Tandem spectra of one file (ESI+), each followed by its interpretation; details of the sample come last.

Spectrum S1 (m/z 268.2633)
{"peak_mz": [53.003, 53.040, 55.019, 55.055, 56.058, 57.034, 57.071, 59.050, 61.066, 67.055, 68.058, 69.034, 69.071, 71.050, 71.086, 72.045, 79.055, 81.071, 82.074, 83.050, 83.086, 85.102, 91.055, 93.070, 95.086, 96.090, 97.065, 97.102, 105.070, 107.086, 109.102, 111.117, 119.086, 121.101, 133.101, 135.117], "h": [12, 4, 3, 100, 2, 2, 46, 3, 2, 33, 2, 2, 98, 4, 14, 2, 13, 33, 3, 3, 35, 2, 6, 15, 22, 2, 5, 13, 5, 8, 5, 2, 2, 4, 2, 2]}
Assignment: Best ion formula, uncertain: C17H34NO+. The call may need more than this one scan. RT 0.5 min.

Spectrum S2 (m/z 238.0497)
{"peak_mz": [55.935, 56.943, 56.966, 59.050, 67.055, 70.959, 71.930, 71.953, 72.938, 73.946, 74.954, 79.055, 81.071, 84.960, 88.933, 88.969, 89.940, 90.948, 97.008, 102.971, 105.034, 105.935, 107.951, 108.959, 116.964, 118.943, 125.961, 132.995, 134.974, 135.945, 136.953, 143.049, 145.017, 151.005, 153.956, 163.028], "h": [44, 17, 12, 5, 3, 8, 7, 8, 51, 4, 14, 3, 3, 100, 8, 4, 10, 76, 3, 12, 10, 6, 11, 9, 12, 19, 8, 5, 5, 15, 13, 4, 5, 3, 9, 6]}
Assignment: Reads as inorganic or metal-containing ion. RT 0.6 min.

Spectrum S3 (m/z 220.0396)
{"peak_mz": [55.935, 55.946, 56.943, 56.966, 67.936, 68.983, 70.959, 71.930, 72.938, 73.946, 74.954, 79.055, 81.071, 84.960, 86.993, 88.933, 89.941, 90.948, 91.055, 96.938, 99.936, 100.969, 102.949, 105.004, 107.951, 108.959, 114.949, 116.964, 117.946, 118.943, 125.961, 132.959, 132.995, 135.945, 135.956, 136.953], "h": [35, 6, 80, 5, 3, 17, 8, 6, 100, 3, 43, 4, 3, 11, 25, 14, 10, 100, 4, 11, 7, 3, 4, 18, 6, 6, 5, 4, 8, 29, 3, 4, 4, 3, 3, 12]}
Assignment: Reads as inorganic or metal-containing ion. RT 0.6 min.

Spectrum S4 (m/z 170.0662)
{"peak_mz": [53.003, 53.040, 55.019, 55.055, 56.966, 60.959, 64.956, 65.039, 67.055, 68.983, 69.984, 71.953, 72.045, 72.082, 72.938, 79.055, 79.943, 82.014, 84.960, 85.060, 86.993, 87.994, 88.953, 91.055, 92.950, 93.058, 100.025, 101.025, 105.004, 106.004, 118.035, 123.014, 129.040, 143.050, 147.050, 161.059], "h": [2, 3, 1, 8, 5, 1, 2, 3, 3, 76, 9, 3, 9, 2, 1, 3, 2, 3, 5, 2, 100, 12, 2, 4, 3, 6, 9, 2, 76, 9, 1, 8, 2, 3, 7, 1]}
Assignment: Reads as magnesium adduct ion (MgC6H12NO3+). RT 0.6 min.

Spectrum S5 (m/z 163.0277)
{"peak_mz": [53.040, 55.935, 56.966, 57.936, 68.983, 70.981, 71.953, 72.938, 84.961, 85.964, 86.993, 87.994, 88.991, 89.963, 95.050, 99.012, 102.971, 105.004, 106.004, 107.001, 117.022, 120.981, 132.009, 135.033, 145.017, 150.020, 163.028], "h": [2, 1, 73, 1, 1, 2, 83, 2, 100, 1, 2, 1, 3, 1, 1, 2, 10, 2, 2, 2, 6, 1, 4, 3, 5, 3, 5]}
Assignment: Reads as calcium adduct ion (CaC5H10NONa+). RT 0.6 min.

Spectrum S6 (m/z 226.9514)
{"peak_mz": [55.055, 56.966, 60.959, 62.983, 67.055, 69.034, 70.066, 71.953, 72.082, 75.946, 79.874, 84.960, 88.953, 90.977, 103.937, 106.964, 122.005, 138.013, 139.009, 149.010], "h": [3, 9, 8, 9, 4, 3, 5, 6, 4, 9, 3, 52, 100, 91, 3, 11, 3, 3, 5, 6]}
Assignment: Reads as inorganic or metal-containing ion. RT 0.6 min.

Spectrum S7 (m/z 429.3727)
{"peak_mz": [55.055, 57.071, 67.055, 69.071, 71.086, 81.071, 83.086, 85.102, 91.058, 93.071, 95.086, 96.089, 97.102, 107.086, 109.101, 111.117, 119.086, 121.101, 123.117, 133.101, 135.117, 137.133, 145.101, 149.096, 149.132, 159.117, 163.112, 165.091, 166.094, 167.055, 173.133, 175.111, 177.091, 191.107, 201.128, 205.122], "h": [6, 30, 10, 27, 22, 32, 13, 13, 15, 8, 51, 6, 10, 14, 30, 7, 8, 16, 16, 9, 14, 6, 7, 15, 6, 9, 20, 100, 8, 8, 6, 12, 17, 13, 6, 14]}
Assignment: Best ion formula, uncertain: C29H49O2+. RT 0.1 min.
Candidates, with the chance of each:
Cc1c(C)c2c(c(C)c1O)C=CC(C)(CCCC(C)CCCC(C)CCCC(C)C)O2 as [M+H]+, p=0.20
Tocopherylquinone, CC1=C(C)C(=O)C(CCC(C)(O)CCCC(C)CCCC(C)CCCC(C)C)=C(C)C1=O as [M+H-H2O]+, p=0.06
Cc1c(C)c2c(c(C)c1O)CCC(C)(CCCC(C)CCCC(C)CCCC(C)(C)O)O2 as [M+H-H2O]+, p=0.04
none of these, p=0.70

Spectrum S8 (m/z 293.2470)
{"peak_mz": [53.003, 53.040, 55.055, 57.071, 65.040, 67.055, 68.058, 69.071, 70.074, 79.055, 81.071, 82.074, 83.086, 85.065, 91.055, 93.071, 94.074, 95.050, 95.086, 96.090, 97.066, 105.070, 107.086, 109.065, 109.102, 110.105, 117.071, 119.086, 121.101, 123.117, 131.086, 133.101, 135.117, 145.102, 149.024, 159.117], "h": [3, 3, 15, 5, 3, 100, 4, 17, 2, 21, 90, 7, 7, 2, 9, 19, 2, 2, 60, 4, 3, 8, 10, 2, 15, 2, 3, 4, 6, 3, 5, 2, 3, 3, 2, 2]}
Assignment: Tentatively the lipid FA 18:3 methyl ester (C19H32O2, [M+H]+). RT 0.0 min.

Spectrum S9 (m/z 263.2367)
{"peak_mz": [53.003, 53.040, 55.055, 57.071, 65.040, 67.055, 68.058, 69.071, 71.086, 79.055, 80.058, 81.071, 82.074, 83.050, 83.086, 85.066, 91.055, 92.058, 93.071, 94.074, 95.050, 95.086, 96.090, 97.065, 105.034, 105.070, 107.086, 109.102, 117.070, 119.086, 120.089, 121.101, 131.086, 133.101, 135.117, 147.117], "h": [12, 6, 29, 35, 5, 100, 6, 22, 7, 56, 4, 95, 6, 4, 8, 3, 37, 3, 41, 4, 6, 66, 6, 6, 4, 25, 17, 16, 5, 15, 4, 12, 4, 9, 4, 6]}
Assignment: Likely formula C18H30O ([M+H]+, ion C18H31O+). RT 0.1 min.

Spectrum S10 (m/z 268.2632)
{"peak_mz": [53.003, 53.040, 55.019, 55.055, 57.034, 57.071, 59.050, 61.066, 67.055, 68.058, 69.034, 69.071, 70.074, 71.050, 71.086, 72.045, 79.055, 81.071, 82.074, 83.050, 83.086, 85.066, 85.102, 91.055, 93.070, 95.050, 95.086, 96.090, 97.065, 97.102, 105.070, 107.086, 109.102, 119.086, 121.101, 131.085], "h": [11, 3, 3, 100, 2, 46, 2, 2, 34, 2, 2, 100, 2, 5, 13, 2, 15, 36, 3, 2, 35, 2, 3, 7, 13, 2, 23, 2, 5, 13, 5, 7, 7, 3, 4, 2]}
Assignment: Best ion formula, uncertain: C17H34NO+. The call may need more than this one scan. RT 0.2 min.

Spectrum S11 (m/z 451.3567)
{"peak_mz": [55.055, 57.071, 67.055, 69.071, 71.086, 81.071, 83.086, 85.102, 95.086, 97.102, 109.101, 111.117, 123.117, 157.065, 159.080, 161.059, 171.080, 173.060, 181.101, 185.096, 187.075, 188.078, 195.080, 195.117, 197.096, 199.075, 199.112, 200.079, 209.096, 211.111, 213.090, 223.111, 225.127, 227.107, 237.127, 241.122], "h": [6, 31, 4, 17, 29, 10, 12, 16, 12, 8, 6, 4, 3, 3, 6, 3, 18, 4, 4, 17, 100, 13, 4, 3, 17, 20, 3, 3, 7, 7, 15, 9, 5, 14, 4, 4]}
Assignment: Low-mass fragments fit 95.086 C7H11+, 85.102 C6H13+, 83.086 C6H11+, 81.071 C6H9+, 71.086 C5H11+. No formula scored well. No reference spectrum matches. RT 0.1 min.

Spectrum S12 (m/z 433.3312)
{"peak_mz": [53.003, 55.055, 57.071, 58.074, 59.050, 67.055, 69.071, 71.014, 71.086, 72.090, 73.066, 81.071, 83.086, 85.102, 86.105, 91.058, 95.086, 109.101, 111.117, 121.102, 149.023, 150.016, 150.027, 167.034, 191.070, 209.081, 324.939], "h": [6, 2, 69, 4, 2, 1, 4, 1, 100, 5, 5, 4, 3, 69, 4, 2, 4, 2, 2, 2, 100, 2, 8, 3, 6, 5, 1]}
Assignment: Likely formula C27H44O4 ([M+H]+, ion C27H45O4+). RT 0.5 min.
Candidates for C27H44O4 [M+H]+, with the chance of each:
CC(C)CCCCCCCOC(=O)c1ccccc1C(=O)OCCCCCCC(C)C, p=0.14
2-O-decyl 1-O-nonyl benzene-1,2-dicarboxylate, CCCCCCCCCCOC(=O)c1ccccc1C(=O)OCCCCCCCCC, p=0.09
none of these, p=0.77

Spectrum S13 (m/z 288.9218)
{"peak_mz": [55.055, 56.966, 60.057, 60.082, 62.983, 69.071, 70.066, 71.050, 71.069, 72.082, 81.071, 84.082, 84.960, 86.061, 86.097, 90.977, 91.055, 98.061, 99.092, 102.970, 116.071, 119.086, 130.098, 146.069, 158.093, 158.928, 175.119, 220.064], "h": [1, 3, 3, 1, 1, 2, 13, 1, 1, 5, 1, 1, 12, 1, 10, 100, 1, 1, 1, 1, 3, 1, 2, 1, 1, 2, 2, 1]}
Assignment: Reads as inorganic or metal-containing ion. A better scan would help confirm this. RT 0.6 min.

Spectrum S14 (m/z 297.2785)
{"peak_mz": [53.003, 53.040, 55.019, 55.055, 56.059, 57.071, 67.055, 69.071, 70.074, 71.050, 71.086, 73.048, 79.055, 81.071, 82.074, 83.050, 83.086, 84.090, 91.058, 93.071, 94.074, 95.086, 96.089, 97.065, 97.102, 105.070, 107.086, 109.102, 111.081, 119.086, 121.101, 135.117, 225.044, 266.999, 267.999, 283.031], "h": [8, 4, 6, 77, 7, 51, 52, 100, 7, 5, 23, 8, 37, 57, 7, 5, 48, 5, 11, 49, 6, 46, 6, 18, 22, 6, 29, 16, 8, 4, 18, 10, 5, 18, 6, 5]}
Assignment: Likely formula C19H36O2 ([M+H]+, ion C19H37O2+). RT 0.4 min.

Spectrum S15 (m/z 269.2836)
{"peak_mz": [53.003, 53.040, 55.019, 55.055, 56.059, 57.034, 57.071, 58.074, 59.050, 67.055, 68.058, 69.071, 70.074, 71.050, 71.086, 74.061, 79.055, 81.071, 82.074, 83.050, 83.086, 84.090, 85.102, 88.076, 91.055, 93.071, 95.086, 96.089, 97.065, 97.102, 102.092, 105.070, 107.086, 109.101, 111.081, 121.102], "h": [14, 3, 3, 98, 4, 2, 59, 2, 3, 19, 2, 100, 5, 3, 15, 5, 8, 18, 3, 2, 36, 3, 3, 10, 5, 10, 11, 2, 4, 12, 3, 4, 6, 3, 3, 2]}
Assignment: Tentatively the lipid FOH 18:1 (C18H36O, [M+H]+). RT 0.2 min.

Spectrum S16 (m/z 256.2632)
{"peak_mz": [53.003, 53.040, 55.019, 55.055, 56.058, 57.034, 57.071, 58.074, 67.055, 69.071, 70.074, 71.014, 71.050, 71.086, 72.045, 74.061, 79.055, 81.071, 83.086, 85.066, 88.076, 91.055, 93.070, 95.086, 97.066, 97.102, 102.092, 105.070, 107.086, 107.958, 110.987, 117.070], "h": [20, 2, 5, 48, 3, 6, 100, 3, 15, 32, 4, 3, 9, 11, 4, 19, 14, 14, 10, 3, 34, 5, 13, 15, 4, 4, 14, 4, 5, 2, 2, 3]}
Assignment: Tentatively Palmitamide, CCCCCCCCCCCCCCCC(N)=O or a related isomer (C16H33NO, [M+H]+). RT 0.2 min.
Candidates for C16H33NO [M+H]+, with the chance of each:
Palmitamide, CCCCCCCCCCCCCCCC(N)=O, p=0.28
none of these, p=0.72

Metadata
Organism: Desmonostoc muscorum
Mass spectrometer: Q Exactive Focus
Study design: Solid-phase extraction fractions of increasing polarity (n-hexane, ethyl acetate, methanol) from the cyanobacterium Desmonostoc muscorum LEGE 12446 were analysed by LC-MS/MS for natural products.
Preparation in this study: SPE fractionation with n-hexane, ethyl acetate and methanol; analysed on a Q Exactive Focus.
Sample: method: Q Exactive Focus; strain: LEGE 12446; material: cyanobacterial biomass extract
Title: Desmonostoc muscorum LEGE 12446
Tags: Cyanobacteria, Natural Products
